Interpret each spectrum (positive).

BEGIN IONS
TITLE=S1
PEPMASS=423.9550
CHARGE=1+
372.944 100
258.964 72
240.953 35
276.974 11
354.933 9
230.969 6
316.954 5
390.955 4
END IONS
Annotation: Likely inorganic or metal-containing ion. Confidence 0.80. Observed at 0.6 min.

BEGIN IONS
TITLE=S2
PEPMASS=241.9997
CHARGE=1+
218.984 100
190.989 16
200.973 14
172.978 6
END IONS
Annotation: Likely inorganic or metal-containing ion. Confidence 0.80. Observed at 0.5 min.

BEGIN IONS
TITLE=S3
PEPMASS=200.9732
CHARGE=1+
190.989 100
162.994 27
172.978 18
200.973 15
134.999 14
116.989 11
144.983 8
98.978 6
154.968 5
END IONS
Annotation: Probably not a sample metabolite as such: calcium adduct ion, CaC8H3NO3+. Confidence 0.93. Observed at 0.5 min.

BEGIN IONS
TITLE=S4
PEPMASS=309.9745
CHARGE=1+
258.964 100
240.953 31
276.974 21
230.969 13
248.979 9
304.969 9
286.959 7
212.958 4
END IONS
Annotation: Likely inorganic or metal-containing ion. Confidence 0.80. Observed at 0.6 min.

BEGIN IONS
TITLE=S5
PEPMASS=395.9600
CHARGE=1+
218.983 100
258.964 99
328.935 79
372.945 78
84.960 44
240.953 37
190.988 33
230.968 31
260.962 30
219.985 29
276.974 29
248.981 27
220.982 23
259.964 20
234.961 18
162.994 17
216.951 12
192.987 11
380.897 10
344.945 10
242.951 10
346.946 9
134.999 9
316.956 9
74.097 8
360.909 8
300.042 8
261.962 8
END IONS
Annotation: Likely inorganic or metal-containing ion. Confidence 0.80. Observed at 0.6 min.

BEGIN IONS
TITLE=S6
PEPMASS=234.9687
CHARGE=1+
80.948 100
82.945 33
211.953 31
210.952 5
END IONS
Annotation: Likely inorganic or metal-containing ion. Confidence 0.80. Observed at 0.6 min.

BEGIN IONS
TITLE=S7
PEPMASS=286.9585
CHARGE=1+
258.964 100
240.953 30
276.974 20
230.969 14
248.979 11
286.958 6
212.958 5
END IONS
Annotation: Likely inorganic or metal-containing ion. Confidence 0.80. Observed at 0.6 min.

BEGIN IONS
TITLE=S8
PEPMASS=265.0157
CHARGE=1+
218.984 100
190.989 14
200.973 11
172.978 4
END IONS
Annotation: Likely metal adduct ion. Confidence 0.66. Observed at 0.5 min.

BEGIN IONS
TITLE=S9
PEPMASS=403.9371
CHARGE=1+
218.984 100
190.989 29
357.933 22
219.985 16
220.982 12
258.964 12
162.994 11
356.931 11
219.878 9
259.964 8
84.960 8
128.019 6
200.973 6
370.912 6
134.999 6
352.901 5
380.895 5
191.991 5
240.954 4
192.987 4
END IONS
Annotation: Likely inorganic or metal-containing ion. Confidence 0.80. Observed at 0.6 min.

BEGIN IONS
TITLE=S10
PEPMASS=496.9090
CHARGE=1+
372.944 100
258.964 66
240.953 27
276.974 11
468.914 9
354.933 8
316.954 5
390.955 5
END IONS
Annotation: Likely inorganic or metal-containing ion. Confidence 0.80. Observed at 0.5 min.

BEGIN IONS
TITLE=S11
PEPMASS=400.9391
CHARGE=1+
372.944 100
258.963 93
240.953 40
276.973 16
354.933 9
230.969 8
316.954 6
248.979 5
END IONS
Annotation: Likely inorganic or metal-containing ion. Confidence 0.80. Observed at 0.6 min.

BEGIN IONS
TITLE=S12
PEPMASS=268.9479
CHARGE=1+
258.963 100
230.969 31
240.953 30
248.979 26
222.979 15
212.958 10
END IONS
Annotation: Likely inorganic or metal-containing ion. Confidence 0.80. Observed at 0.5 min.

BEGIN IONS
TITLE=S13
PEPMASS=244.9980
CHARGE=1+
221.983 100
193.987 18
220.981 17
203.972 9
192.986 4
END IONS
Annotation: Likely inorganic or metal-containing ion. Confidence 0.80. Observed at 0.6 min.

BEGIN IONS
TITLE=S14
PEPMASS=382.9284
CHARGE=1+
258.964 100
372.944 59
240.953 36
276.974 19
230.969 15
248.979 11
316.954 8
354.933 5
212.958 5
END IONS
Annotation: Likely inorganic or metal-containing ion. Confidence 0.80. Observed at 0.5 min.

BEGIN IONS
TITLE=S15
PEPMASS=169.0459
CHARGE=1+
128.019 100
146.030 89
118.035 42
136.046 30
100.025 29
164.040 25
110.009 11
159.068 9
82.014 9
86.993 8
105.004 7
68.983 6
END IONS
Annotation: Probably not a sample metabolite as such: magnesium adduct ion, MgC5H9N2O3+. Confidence 0.91. Observed at 0.6 min.

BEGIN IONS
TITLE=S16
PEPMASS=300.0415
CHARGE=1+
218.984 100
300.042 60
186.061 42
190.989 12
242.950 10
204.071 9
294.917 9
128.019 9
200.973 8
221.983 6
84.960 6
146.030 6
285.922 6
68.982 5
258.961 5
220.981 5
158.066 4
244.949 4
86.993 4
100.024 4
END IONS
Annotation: Likely inorganic or metal-containing ion. This scan alone may not settle the call. Confidence 0.78. Observed at 0.6 min.

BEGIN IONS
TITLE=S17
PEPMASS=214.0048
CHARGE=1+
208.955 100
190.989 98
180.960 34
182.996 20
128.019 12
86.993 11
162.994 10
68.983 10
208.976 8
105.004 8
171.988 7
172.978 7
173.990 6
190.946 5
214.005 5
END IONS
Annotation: Likely inorganic or metal-containing ion. This scan alone may not settle the call. Confidence 0.78. Observed at 0.6 min.

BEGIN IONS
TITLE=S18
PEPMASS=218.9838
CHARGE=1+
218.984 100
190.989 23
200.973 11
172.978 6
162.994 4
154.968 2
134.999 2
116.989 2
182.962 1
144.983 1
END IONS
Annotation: Best ion formula, uncertain: C7H4N2NaO3S+. The call may need more than this one scan. Confidence 0.69. Observed at 0.5 min.
Peak assignments: 134.999: C4H4N2NaS+ (C3O3 lost); 162.994: C5H4N2NaOS+ (C2O2 lost); 190.989: C6H4N2NaO2S+ (CO lost); 218.984: C7H4N2NaO3S+ (precursor)

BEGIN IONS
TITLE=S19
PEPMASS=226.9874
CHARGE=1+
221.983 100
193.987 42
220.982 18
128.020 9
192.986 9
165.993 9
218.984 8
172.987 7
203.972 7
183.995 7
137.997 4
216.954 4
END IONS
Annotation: Likely inorganic or metal-containing ion. Confidence 0.80. Observed at 0.6 min.

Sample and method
Source given for the study: environmental samples
Mass spectrometer: Q Exactive
Run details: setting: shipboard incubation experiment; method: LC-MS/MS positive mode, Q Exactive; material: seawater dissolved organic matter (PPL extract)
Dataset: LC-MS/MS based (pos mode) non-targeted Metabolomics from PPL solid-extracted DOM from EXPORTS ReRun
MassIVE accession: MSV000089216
